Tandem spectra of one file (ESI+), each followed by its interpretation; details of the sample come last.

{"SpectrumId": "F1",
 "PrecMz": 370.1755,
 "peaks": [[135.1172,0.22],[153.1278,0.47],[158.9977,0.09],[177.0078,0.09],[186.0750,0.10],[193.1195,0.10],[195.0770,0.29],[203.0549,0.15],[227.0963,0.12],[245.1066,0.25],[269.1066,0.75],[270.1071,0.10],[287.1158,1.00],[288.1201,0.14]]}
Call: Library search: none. Formula: undetermined. By mass alone: 153.1278 C10H17O+, 135.1172 C10H15+. Retention time: 2.8 min.

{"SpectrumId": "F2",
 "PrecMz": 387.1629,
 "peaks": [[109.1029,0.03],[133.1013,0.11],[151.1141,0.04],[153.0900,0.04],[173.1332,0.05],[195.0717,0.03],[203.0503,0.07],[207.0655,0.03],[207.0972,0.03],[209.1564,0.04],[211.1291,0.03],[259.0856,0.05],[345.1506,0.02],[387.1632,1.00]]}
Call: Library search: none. Formula: undetermined. By mass alone: 173.1332 C13H17+, 133.1013 C10H13+. Retention time: 2.9 min.

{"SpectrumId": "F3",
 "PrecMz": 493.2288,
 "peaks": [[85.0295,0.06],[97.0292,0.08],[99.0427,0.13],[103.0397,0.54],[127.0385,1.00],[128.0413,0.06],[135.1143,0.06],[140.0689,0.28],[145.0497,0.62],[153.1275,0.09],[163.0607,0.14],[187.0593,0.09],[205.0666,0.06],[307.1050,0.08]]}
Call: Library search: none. Formula: undetermined. By mass alone: 163.0607 C6H11O5+, 103.0397 C4H7O3+, 97.0292 C5H5O2+. Retention time: 3.0 min.

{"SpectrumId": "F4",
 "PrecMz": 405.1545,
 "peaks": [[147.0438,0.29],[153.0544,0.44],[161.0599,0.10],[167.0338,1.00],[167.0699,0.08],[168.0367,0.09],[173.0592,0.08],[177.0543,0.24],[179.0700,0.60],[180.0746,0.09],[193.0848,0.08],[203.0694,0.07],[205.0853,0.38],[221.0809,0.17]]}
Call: Ion C21H25O8+, likely [M+H]+ of C21H24O8; structure open. Estimated probability 0.81. Retention time: 3.1 min.
Peak assignments: 221.0809 = C12H13O4+ | 179.0700 = C10H11O3+ | 177.0543 = C10H9O3+ | 167.0699 = C9H11O3+ | 167.0338 = C8H7O4+ | 161.0599 = C10H9O2+ | 153.0544 = C8H9O3+ | 147.0438 = C9H7O2+

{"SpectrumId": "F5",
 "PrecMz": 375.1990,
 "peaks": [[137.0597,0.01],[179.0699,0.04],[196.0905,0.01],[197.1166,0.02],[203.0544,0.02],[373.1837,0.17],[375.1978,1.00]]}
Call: Ion formula C16H32NaO8+; adduct and structure open. This ion alone may not settle the call. Retention time: 3.2 min.

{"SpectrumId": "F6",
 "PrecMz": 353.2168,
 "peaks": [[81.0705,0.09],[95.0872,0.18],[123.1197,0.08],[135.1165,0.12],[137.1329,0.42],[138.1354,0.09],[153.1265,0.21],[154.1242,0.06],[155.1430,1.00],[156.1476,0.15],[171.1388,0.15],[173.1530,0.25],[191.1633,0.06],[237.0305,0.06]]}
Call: Ion C16H33O8+, likely [M+H]+ of C16H32O8; structure open. Likely class: Fatty Acyls. A better scan would help confirm this. Estimated probability 0.86. Retention time: 3.3 min.
Peak assignments: 171.1388 = C10H19O2+ | 155.1430 = C10H19O+ | 137.1329 = C10H17+ | 135.1165 = C10H15+ | 81.0705 = C6H9+

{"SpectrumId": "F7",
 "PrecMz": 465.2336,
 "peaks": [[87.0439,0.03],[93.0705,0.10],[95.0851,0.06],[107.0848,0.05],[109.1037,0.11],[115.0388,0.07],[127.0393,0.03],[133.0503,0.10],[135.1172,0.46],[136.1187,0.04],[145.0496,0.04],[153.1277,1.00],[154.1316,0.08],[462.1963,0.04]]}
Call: Ion C21H37O11+, likely [M+H]+ of C21H36O11; structure open. Estimated probability 0.72. Retention time: 3.4 min.
Peak assignments: 153.1277 = C10H17O+ | 135.1172 = C10H15+ | 133.0503 = C5H9O4+ | 115.0388 = C5H7O3+ | 95.0851 = C7H11+ | 93.0705 = C7H9+

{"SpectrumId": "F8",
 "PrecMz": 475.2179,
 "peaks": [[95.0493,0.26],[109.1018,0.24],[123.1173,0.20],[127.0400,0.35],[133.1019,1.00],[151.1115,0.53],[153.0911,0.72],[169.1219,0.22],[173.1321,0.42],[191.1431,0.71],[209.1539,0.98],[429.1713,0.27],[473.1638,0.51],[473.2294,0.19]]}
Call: Ion C22H35O11+, likely [M+H]+ of C22H34O11; structure open. Estimated probability 0.80. Retention time: 3.5 min.
Peak assignments: 209.1539 = C13H21O2+ | 191.1431 = C13H19O+ | 173.1321 = C13H17+ | 169.1219 = C10H17O2+ | 153.0911 = C9H13O2+ | 151.1115 = C10H15O+ | 133.1019 = C10H13+ | 127.0400 = C6H7O3+ | 123.1173 = C9H15+ | 109.1018 = C8H13+ | 95.0493 = C6H7O+

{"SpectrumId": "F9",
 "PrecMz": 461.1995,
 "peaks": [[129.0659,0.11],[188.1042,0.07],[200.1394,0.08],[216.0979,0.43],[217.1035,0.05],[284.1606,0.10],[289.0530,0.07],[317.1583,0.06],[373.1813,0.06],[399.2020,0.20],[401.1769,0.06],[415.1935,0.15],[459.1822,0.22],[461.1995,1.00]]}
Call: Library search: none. Formula: undetermined. Neutral losses: CH2O2 to 415.1935, C2H4O2 to 401.1769. By mass alone: 129.0659 C5H9N2O2+. Retention time: 3.5 min.

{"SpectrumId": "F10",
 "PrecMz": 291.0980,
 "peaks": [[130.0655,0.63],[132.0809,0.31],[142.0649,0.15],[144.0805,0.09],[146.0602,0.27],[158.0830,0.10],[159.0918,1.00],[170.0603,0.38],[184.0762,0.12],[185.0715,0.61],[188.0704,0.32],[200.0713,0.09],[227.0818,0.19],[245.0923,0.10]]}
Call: [M+H]+ of C14H14N2O5; best candidate, uncertain: Malonyltryptophan, O=C(O)CC(=O)NC(Cc1c[nH]c2ccccc12)C(=O)O. Likely class: Carboxylic acids and derivatives. Estimated probability 0.67. Retention time: 3.6 min.
Peak assignments: 245.0923 = C13H13N2O3+ | 227.0818 = C13H11N2O2+ | 200.0713 = C12H10NO2+ | 188.0704 = C11H10NO2+ | 185.0715 = C11H9N2O+ | 184.0762 = C12H10NO+ | 170.0603 = C11H8NO+ | 159.0918 = C10H11N2+ | 146.0602 = C9H8NO+ | 144.0805 = C10H10N+ | 142.0649 = C10H8N+ | 132.0809 = C9H10N+ | 130.0655 = C9H8N+
Chance of each structure for C14H14N2O5 [M+H]+: 67% Malonyltryptophan, O=C(O)CC(=O)NC(Cc1c[nH]c2ccccc12)C(=O)O | 33% none of these

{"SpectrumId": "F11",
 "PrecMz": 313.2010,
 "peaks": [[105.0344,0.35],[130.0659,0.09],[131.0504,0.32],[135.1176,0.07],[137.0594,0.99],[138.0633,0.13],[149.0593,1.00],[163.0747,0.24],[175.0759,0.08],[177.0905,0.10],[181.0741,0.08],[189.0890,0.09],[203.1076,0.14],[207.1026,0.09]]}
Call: Best ion formula, uncertain: C17H29O5+. This spectrum alone may not be enough to confirm it. Estimated probability 0.55. Retention time: 3.6 min.
Peak assignments: 149.0593 = C9H9O2+ | 135.1176 = C10H15+ | 131.0504 = C9H7O+ | 105.0344 = C7H5O+

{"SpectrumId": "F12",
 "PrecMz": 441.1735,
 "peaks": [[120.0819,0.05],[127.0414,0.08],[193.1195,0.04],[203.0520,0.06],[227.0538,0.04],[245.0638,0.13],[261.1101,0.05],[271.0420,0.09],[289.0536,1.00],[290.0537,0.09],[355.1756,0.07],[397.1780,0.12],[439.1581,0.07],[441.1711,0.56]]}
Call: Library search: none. Formula: undetermined. Retention time: 3.7 min.

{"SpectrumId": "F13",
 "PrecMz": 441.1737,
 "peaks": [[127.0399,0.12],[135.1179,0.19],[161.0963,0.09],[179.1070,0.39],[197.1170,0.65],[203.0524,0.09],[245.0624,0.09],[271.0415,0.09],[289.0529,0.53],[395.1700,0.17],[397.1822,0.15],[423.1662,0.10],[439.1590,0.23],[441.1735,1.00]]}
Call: Best ion formula, uncertain: C19H30NaO10+. Estimated probability 0.51. Retention time: 3.8 min.
Peak assignments: 441.1735 = C19H30NaO10+ (precursor) | 395.1700 = C18H28NaO8+ | 289.0529 = C9H14NaO9+ | 203.0524 = C6H12NaO6+ | 197.1170 = C11H17O3+ | 179.1070 = C11H15O2+ | 161.0963 = C11H13O+ | 135.1179 = C10H15+ | 127.0399 = C6H7O3+

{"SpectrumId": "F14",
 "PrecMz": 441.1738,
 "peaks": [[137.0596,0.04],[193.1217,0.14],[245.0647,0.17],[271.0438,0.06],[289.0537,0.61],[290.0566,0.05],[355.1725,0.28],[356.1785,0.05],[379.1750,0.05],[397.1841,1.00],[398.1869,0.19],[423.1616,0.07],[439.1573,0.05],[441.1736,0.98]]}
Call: Ion C19H30NaO10+, likely [M+Na]+ of C19H30O10; structure open. Estimated probability 0.88. Retention time: 4.1 min.
Peak assignments: 441.1736 = C19H30NaO10+ (precursor) | 397.1841 = C18H30NaO8+ | 379.1750 = C18H28NaO7+ | 355.1725 = C16H28NaO7+ | 289.0537 = C9H14NaO9+ | 271.0438 = C9H12NaO8+ | 245.0647 = C8H14NaO7+

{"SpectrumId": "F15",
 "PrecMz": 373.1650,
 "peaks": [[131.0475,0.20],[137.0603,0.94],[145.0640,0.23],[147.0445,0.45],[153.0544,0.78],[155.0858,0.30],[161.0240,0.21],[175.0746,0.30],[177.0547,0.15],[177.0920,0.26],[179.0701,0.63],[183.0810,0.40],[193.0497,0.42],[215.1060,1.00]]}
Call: Ion C21H25O6+, likely [M+H]+ of C21H24O6; structure open. Estimated probability 0.77. Retention time: 4.2 min.
Peak assignments: 193.0497 = C10H9O4+ | 183.0810 = C13H11O+ | 179.0701 = C10H11O3+ | 177.0920 = C11H13O2+ | 177.0547 = C10H9O3+ | 161.0240 = C9H5O3+ | 155.0858 = C12H11+ | 153.0544 = C8H9O3+ | 147.0445 = C9H7O2+

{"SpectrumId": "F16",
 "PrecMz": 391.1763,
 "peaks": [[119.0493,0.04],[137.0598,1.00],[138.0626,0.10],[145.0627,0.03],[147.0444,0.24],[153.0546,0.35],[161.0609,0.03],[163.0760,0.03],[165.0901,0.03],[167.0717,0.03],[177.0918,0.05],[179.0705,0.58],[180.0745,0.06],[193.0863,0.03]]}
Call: [M+H]+ of C21H26O7; best candidate, uncertain: COc1cc(CCC(=O)CC(O)CCc2cc(O)c(O)c(OC)c2)ccc1O. Estimated probability 0.62. Retention time: 4.2 min.
Peak assignments: 179.0705 = C10H11O3+ | 177.0918 = C11H13O2+ | 153.0546 = C8H9O3+ | 147.0444 = C9H7O2+
Chance of each structure for C21H26O7 [M+H]+: 62% COc1cc(CCC(=O)CC(O)CCc2cc(O)c(O)c(OC)c2)ccc1O | 4% COc1cc(CCC(=O)CC(O)CCc2ccc(O)c(OCO)c2)ccc1O | 34% none of these

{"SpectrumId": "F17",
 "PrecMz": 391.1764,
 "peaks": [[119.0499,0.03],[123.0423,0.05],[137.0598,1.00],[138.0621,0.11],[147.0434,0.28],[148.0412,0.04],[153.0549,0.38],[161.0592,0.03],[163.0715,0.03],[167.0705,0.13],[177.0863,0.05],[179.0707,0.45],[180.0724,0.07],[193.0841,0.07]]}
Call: [M+H]+ of C21H26O7; best candidate, uncertain: COc1cc(CCC(=O)CC(O)CCc2cc(O)c(O)c(OC)c2)ccc1O. Estimated probability 0.62. Retention time: 4.2 min.
Peak assignments: 179.0707 = C10H11O3+ | 167.0705 = C9H11O3+ | 153.0549 = C8H9O3+
Chance of each structure for C21H26O7 [M+H]+: 62% COc1cc(CCC(=O)CC(O)CCc2cc(O)c(O)c(OC)c2)ccc1O | 4% COc1cc(CCC(=O)CC(O)CCc2ccc(O)c(OCO)c2)ccc1O | 34% none of these

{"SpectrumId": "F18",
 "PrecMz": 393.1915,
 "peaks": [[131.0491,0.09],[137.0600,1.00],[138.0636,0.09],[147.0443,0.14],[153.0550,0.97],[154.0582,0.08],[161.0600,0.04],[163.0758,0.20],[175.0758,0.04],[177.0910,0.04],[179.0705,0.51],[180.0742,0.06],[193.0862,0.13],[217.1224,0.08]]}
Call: [M+H]+ of C21H28O7; best candidate, uncertain: COc1cc(CCC(O)CC(O)CCc2cc(O)c(O)c(OC)c2)ccc1O. Likely class: Diarylheptanoids. Estimated probability 0.56. Retention time: 4.3 min.
Peak assignments: 217.1224 = C14H17O2+ | 193.0862 = C11H13O3+ | 179.0705 = C10H11O3+ | 177.0910 = C11H13O2+ | 163.0758 = C10H11O2+ | 161.0600 = C10H9O2+ | 153.0550 = C8H9O3+ | 147.0443 = C9H7O2+ | 131.0491 = C9H7O+
Chance of each structure for C21H28O7 [M+H]+: 56% COc1cc(CCC(O)CC(O)CCc2cc(O)c(O)c(OC)c2)ccc1O | 6% COc1ccc(CCC(O)CC(O)CCc2cc(O)c(O)c(OC)c2)cc1O | 38% none of these

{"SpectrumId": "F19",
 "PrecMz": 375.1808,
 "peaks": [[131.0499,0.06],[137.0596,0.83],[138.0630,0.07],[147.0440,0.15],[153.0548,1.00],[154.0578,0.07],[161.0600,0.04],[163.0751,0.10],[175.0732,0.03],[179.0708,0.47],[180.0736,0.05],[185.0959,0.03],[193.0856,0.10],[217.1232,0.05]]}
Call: Tentatively Hexahydrocurcumin, COc1cc(CCC(=O)CC(O)CCc2ccc(O)c(OC)c2)ccc1O or a related isomer (C21H26O6, [M+H]+). Likely class: Diarylheptanoids. Estimated probability 0.56. Retention time: 4.3 min.
Peak assignments: 217.1232 = C14H17O2+ | 193.0856 = C11H13O3+ | 179.0708 = C10H11O3+ | 163.0751 = C10H11O2+ | 161.0600 = C10H9O2+ | 153.0548 = C8H9O3+ | 147.0440 = C9H7O2+ | 131.0499 = C9H7O+

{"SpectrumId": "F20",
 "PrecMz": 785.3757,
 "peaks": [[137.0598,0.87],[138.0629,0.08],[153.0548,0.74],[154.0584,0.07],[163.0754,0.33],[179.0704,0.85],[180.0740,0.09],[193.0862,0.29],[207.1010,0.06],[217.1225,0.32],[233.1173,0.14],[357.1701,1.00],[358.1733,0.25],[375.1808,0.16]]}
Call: Ion C42H57O14+, likely [2M+H]+ of C21H28O7; structure open. This ion alone may not settle the call. Estimated probability 0.77. Retention time: 4.3 min.
Peak assignments: 375.1808 = C21H27O6+ | 357.1701 = C21H25O5+ | 233.1173 = C14H17O3+ | 217.1225 = C14H17O2+ | 193.0862 = C11H13O3+ | 179.0704 = C10H11O3+ | 163.0754 = C10H11O2+ | 153.0548 = C8H9O3+

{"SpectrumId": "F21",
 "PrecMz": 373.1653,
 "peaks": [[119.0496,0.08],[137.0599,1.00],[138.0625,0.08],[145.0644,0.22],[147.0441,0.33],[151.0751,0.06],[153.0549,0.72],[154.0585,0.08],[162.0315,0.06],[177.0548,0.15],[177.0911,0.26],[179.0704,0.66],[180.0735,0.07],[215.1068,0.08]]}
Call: Tentatively Tetrahydrocurcumin, COc1cc(CCC(=O)CC(=O)CCc2ccc(O)c(OC)c2)ccc1O or a related isomer (C21H24O6, [M+H]+). Estimated probability 0.65. Retention time: 4.3 min.
Peak assignments: 215.1068 = C14H15O2+ | 179.0704 = C10H11O3+ | 177.0911 = C11H13O2+ | 177.0548 = C10H9O3+ | 153.0549 = C8H9O3+ | 151.0751 = C9H11O2+ | 147.0441 = C9H7O2+ | 145.0644 = C10H9O+ | 119.0496 = C8H7O+

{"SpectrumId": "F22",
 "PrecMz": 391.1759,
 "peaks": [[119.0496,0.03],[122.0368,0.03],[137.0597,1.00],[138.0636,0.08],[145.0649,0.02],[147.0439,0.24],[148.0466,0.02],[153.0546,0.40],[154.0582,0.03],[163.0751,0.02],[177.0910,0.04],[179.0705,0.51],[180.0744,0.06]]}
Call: [M+H]+ of C21H26O7; best candidate, uncertain: COc1cc(CCC(=O)CC(O)CCc2cc(O)c(O)c(OC)c2)ccc1O. Estimated probability 0.62. Retention time: 4.4 min.
Peak assignments: 179.0705 = C10H11O3+ | 153.0546 = C8H9O3+ | 147.0439 = C9H7O2+
Chance of each structure for C21H26O7 [M+H]+: 62% COc1cc(CCC(=O)CC(O)CCc2cc(O)c(O)c(OC)c2)ccc1O | 4% COc1cc(CCC(=O)CC(O)CCc2ccc(O)c(OCO)c2)ccc1O | 34% none of these

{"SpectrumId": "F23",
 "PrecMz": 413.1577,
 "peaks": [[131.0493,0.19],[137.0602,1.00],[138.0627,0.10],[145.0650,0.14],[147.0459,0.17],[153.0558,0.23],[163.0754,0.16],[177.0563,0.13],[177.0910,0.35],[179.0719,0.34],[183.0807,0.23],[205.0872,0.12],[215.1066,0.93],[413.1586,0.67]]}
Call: Tentatively COc1cc(CCC(=O)CC(O)CCc2cc(O)c(O)c(OC)c2)ccc1O or a related isomer (C21H26O7, [M+Na]+). Estimated probability 0.52. Retention time: 4.4 min.
Peak assignments: 413.1586 = C21H26NaO7+ (precursor) | 215.1066 = C14H15O2+ | 205.0872 = C12H13O3+ | 183.0807 = C13H11O+ | 177.0910 = C11H13O2+ | 163.0754 = C10H11O2+ | 153.0558 = C8H9O3+ | 145.0650 = C10H9O+ | 131.0493 = C9H7O+
Chance of each structure for C21H26O7 [M+Na]+: 41% COc1cc(CCC(=O)CC(O)CCc2cc(O)c(O)c(OC)c2)ccc1O | 5% COc1cc(CCC2CCCC(O)(c3cc(O)c(O)c(OC)c3)O2)ccc1O | 54% none of these

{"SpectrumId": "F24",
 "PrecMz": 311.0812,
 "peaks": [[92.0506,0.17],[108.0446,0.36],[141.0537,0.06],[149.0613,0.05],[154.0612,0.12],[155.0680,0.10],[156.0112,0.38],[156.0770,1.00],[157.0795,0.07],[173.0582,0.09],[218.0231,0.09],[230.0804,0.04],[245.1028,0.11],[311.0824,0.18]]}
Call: Likely Sulfadimethoxine, COc1cc(NS(=O)(=O)c2ccc(N)cc2)nc(OC)n1 (C12H14N4O4S, [M+H]+). Likely class: Benzene and substituted derivatives. Estimated probability 0.78. Retention time: 4.4 min.
Peak assignments: 311.0824 = C12H15N4O4S+ (precursor) | 218.0231 = C6H8N3O4S+ (piece *S(=O)(=O)Nc1cc(OC)nc(OC)n1) | 156.0770 = C6H10N3O2+ (piece *Nc1cc(OC)nc(OC)n1) | 156.0112 = C6H6NO2S+ (piece *S(=O)(=O)c1ccc(N)cc1) | 154.0612 = C6H8N3O2+ (piece *Nc1cc(OC)nc(OC)n1) | 108.0446 = C6H6NO+ | 92.0506 = C6H6N+ (piece *c1ccc(N)cc1)
Chance of each structure for C12H14N4O4S [M+H]+: 78% Sulfadimethoxine, COc1cc(NS(=O)(=O)c2ccc(N)cc2)nc(OC)n1 | 9% sulphamoprine, COc1cc(OC)nc(NS(=O)(=O)c2ccc(N)cc2)n1 | 5% Sulfadoxine, COc1ncnc(NS(=O)(=O)c2ccc(N)cc2)c1OC | 8% none of these

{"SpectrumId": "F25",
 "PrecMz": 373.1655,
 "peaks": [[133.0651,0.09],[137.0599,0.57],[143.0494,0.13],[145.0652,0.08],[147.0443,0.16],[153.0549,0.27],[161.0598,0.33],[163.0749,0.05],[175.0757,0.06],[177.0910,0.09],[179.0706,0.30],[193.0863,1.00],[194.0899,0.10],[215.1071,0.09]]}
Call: [M+H-H2O]+ of C21H26O7; best candidate, uncertain: COc1cc(CCC(=O)CC(O)CCc2cc(O)c(O)c(OC)c2)ccc1O. Estimated probability 0.52. Retention time: 4.4 min.
Peak assignments: 215.1071 = C14H15O2+ | 193.0863 = C11H13O3+ | 179.0706 = C10H11O3+ | 177.0910 = C11H13O2+ | 175.0757 = C11H11O2+ | 163.0749 = C10H11O2+ | 161.0598 = C10H9O2+ | 153.0549 = C8H9O3+ | 147.0443 = C9H7O2+ | 145.0652 = C10H9O+ | 143.0494 = C10H7O+ | 133.0651 = C9H9O+
Chance of each structure for C21H26O7 [M+H-H2O]+: 52% COc1cc(CCC(=O)CC(O)CCc2cc(O)c(O)c(OC)c2)ccc1O | 48% none of these

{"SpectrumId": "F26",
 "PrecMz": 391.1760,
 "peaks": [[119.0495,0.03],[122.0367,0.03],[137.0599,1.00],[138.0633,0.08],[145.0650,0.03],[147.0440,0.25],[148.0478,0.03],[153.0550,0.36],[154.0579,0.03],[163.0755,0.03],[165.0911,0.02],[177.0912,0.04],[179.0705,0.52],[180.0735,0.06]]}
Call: [M+H]+ of C21H26O7; best candidate, uncertain: COc1cc(CCC(=O)CC(O)CCc2cc(O)c(O)c(OC)c2)ccc1O. Estimated probability 0.62. Retention time: 4.4 min.
Peak assignments: 179.0705 = C10H11O3+ | 177.0912 = C11H13O2+ | 153.0550 = C8H9O3+ | 147.0440 = C9H7O2+
Chance of each structure for C21H26O7 [M+H]+: 62% COc1cc(CCC(=O)CC(O)CCc2cc(O)c(O)c(OC)c2)ccc1O | 4% COc1cc(CCC(=O)CC(O)CCc2ccc(O)c(OCO)c2)ccc1O | 34% none of these

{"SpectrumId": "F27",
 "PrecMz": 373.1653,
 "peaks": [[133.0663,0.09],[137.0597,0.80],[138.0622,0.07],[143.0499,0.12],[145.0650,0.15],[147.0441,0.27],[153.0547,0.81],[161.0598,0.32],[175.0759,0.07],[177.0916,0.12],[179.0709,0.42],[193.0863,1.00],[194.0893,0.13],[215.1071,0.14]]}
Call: [M+H-H2O]+ of C21H26O7; best candidate, uncertain: COc1cc(CCC(=O)CC(O)CCc2cc(O)c(O)c(OC)c2)ccc1O. Likely class: Diarylheptanoids. Estimated probability 0.52. Retention time: 4.5 min.
Peak assignments: 215.1071 = C14H15O2+ | 193.0863 = C11H13O3+ | 179.0709 = C10H11O3+ | 177.0916 = C11H13O2+ | 175.0759 = C11H11O2+ | 161.0598 = C10H9O2+ | 153.0547 = C8H9O3+ | 147.0441 = C9H7O2+ | 145.0650 = C10H9O+ | 143.0499 = C10H7O+
Chance of each structure for C21H26O7 [M+H-H2O]+: 52% COc1cc(CCC(=O)CC(O)CCc2cc(O)c(O)c(OC)c2)ccc1O | 48% none of these

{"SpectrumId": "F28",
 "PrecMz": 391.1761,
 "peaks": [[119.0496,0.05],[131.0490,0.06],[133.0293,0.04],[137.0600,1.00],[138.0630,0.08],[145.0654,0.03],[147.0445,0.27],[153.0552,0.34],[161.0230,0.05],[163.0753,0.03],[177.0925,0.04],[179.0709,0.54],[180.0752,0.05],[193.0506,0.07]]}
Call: [M+H]+ of C21H26O7; best candidate, uncertain: COc1cc(CCC(=O)CC(O)CCc2cc(O)c(O)c(OC)c2)ccc1O. Likely class: Diarylheptanoids. Estimated probability 0.62. Retention time: 4.5 min.
Peak assignments: 193.0506 = C10H9O4+ | 179.0709 = C10H11O3+ | 177.0925 = C11H13O2+ | 161.0230 = C9H5O3+ | 153.0552 = C8H9O3+ | 147.0445 = C9H7O2+ | 131.0490 = C9H7O+ | 119.0496 = C8H7O+
Chance of each structure for C21H26O7 [M+H]+: 62% COc1cc(CCC(=O)CC(O)CCc2cc(O)c(O)c(OC)c2)ccc1O | 4% COc1cc(CCC(=O)CC(O)CCc2ccc(O)c(OCO)c2)ccc1O | 34% none of these

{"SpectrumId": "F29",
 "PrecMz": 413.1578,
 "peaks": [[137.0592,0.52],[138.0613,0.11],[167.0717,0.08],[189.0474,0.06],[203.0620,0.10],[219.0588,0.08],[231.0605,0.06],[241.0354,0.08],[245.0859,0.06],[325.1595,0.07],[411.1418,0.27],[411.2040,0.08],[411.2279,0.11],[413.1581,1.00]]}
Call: Ion formula C21H26NaO7+; adduct and structure open. A better scan would help confirm this. Retention time: 4.5 min.

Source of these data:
Source given for the study: food metagenome
Acquired on: maXis
Preparation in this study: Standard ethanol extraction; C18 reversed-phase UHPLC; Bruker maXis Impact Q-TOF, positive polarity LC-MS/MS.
Material: raw ginger
Method: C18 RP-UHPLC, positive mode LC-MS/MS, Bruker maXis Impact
Extract: ethanol
Dataset: GFOP - Food - Plate2 fruit vegetable
